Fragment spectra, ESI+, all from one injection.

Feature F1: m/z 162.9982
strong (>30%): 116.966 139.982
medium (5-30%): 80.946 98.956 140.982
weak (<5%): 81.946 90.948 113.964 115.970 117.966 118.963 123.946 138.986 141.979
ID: Reads as inorganic or metal-containing ion. (p = 0.80). tR 0.2 min.

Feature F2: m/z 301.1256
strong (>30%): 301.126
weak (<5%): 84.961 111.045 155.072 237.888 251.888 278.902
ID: Ion formula probably C12H22NaO7+. This scan alone may not settle the call. tR 0.3 min.

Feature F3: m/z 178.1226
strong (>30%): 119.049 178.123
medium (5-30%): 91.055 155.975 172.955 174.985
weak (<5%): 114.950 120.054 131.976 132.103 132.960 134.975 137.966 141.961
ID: Mass differences fit C3H9N to 119.049. Ion formula probably C11H16NO+. (p = 0.87). tR 0.2 min.

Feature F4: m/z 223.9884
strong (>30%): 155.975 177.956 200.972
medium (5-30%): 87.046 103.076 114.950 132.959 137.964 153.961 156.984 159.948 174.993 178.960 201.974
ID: Reads as inorganic or metal-containing ion. (p = 0.80). tR 0.2 min.

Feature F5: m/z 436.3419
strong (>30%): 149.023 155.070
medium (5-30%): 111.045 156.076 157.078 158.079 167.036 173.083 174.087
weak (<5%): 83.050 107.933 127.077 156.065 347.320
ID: C26H46NO4+; most likely C26H42O4 as [M+NH4]+. No structure assigned. Likely class: Benzene and substituted derivatives. This scan alone may not settle the call. (p = 0.78). tR 0.2 min.
Chance of each structure for C26H42O4 [M+NH4]+: Dinonyl phthalate, CCCCCCCCCOC(=O)c1ccccc1C(=O)OCCCCCCCCC 7% | dinonan-2-yl benzene-1,3-dicarboxylate, CCCCCCCC(C)OC(=O)c1cccc(C(=O)OC(C)CCCCCCC)c1 3% | none of these 90%

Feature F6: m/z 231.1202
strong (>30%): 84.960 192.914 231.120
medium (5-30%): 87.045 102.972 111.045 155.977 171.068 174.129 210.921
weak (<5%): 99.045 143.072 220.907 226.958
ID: Ion formula probably C9H20NaO5+. This scan alone may not settle the call. Much of the strong signal is not assigned to this ion. tR 0.2 min.

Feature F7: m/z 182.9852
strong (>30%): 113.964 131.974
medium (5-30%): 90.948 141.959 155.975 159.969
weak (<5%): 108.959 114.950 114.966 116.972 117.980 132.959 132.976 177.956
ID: Reads as inorganic or metal-containing ion. (p = 0.80). tR 0.2 min.

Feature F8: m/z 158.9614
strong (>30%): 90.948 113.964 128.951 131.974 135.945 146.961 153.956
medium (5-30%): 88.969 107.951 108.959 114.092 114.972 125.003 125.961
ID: Reads as inorganic or metal-containing ion. (p = 0.80). tR 0.2 min.

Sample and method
Species: Homo sapiens
Instrument: Q Exactive
Preparation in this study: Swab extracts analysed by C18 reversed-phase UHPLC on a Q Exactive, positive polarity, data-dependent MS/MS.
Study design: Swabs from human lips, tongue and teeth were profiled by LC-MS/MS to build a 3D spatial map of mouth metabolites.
Material: mouth swab
Method: C18 RP-UHPLC, Q Exactive, positive mode
Project: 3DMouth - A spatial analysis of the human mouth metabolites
Tags: Human, Swab, Mouth, Teeth
